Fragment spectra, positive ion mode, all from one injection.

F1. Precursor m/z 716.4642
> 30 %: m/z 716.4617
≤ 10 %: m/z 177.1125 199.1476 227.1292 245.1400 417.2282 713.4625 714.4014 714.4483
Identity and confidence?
Best ion formula, uncertain: C34H70NO12S+. A better scan would help confirm this. Observed at 8.9 min.

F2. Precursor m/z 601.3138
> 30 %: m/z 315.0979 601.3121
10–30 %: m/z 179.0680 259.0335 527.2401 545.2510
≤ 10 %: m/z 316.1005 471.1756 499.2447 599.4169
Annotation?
C28H51NaO10P+; most likely C28H51O10P as [M+Na]+. No structure assigned. A better scan would help confirm this. Observed at 8.8 min.
Peak assignments: 601.3121 C28H51NaO10P+ (precursor); 545.2510 C24H43NaO10P+ (loss of C4H8); 527.2401 C24H41NaO9P+ (loss of C4H10O); 471.1756 C20H33NaO9P+ (loss of C8H18O); 179.0680 C8H12NaO3+

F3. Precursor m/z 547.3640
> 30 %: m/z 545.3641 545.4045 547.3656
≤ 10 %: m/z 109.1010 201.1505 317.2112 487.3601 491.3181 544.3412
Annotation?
Best ion formula, uncertain: C30H52NaO7+. A better scan would help confirm this. Much of the strong signal is not assigned to this ion. Observed at 8.1 min.

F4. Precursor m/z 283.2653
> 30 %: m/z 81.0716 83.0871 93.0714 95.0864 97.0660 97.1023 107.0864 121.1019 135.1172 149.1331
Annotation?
C18H35O2+; most likely C18H34O2 as [M+H]+. No structure assigned. Class: Fatty Acyls. Observed at 7.7 min.
Peak assignments: 149.1331 C11H17+ (loss of C7H18O2); 135.1172 C10H15+ (loss of C8H20O2); 121.1019 C9H13+ (loss of C9H22O2); 107.0864 C8H11+ (loss of C10H24O2); 97.1023 C7H13+ (loss of C11H22O2); 97.0660 C6H9O+ (loss of C12H26O); 95.0864 C7H11+ (loss of C11H24O2); 93.0714 C7H9+ (loss of C11H26O2); 83.0871 C6H11+; 81.0716 C6H9+

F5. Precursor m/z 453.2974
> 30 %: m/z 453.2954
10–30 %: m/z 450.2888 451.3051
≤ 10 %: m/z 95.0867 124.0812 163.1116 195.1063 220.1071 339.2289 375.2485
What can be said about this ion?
Best ion formula, uncertain: C27H42NaO4+. Observed at 7.7 min.

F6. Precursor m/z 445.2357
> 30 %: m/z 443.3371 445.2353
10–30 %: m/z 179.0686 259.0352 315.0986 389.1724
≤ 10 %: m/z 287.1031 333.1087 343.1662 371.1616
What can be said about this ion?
Best ion formula, uncertain: C20H39NaO7P+. A better scan would help confirm this. Observed at 8.1 min.

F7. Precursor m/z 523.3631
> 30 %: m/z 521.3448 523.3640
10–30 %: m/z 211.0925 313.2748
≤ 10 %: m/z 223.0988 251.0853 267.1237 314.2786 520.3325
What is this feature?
Best ion formula, uncertain: C28H52NaO7+. Observed at 9.1 min.

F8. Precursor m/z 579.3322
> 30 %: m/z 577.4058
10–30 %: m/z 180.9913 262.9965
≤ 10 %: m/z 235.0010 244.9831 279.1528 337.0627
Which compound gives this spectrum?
Best ion formula, uncertain: C28H52O10P+. A better scan would help confirm this. Much of the strong signal is not assigned to this ion. Observed at 8.9 min.

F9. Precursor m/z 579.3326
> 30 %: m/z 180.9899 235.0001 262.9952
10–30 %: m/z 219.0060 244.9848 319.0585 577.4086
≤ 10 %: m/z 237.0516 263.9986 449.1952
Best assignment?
C28H52O10P+; most likely C28H51O10P as [M+H]+. No structure assigned. A better scan would help confirm this. Observed at 8.8 min.
Peak assignments: 449.1952 C20H34O9P+ (loss of C8H18O); 244.9848 C8H6O7P+; 237.0516 C8H14O6P+; 180.9899 C4H6O6P+
Ranked candidates for C28H51O10P [M+H]+: CCCCOC(=O)CC(C(=O)OCCCC)P(=O)(OCCCC)C(CC(=O)OCCCC)C(=O)OCCCC (in silico) 13%; something else 87%

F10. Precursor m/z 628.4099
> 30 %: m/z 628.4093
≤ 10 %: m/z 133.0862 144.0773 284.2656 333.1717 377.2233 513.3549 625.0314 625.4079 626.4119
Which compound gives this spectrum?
Best ion formula, uncertain: C30H62NO10S+. A better scan would help confirm this. Observed at 8.9 min.
Peak assignments: 628.4093 C30H62NO10S+ (precursor); 133.0862 C6H13O3+

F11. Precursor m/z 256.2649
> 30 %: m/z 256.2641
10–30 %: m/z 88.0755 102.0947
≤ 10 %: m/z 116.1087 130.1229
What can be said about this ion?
[M+H]+ of C16H33NO; probably Palmitamide, CCCCCCCCCCCCCCCC(N)=O or a near isomer. Class: Fatty Acyls. Observed at 8.4 min.
Peak assignments: 256.2641 C16H34NO+ (precursor); 130.1229 C7H16NO+ (loss of C9H18); 116.1087 C6H14NO+ (loss of C10H20); 88.0755 C4H10NO+ (loss of C12H24)
Ranked candidates for C16H33NO [M+H]+: Palmitamide, CCCCCCCCCCCCCCCC(N)=O 77%; something else 23%

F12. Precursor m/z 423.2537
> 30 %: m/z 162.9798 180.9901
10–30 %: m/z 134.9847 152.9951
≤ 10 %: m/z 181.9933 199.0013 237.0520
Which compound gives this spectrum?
[M+H]+ of C20H39O7P; best candidate, uncertain: dibutyl 2-dibutoxyphosphorylbutanedioate, CCCCOC(=O)CC(C(=O)OCCCC)P(=O)(OCCCC)OCCCC. A better scan would help confirm this. Observed at 8.0 min.
Peak assignments: 180.9901 C4H6O6P+; 162.9798 C4H4O5P+; 152.9951 C3H6O5P+; 134.9847 C3H4O4P+
Ranked candidates for C20H39O7P [M+H]+: dibutyl 2-dibutoxyphosphorylbutanedioate, CCCCOC(=O)CC(C(=O)OCCCC)P(=O)(OCCCC)OCCCC 56%; something else 44%

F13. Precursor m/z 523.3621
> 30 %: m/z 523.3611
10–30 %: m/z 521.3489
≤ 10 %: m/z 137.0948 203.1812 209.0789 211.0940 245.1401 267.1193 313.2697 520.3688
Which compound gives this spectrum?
Best ion formula, uncertain: C28H52NaO7+. Observed at 9.2 min.

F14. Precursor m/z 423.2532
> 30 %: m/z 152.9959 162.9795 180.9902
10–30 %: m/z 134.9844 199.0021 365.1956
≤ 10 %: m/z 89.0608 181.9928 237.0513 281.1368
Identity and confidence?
[M+H]+ of C20H39O7P; best candidate, uncertain: dibutyl 2-dibutoxyphosphorylbutanedioate, CCCCOC(=O)CC(C(=O)OCCCC)P(=O)(OCCCC)OCCCC. A better scan would help confirm this. Observed at 8.1 min.
Peak assignments: 237.0513 C8H14O6P+ (loss of C12H26O); 180.9902 C4H6O6P+; 162.9795 C4H4O5P+; 152.9959 C3H6O5P+; 134.9844 C3H4O4P+; 89.0608 C4H9O2+
Ranked candidates for C20H39O7P [M+H]+: dibutyl 2-dibutoxyphosphorylbutanedioate, CCCCOC(=O)CC(C(=O)OCCCC)P(=O)(OCCCC)OCCCC 57%; something else 43%

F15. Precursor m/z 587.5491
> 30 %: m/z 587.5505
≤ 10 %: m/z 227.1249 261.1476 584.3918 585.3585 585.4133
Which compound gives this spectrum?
Best ion formula, uncertain: C36H72N2NaO2+. This ion alone may not settle the call. Observed at 9.2 min.

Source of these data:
Organism or sample type: Homo sapiens
Mass spectrometer: maXis
Study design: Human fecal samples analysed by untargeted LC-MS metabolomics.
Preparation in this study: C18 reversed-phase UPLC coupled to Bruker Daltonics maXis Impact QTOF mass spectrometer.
Material: feces
Method: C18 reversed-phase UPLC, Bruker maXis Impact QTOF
Data set: ONR - Human- QTOF
Accession: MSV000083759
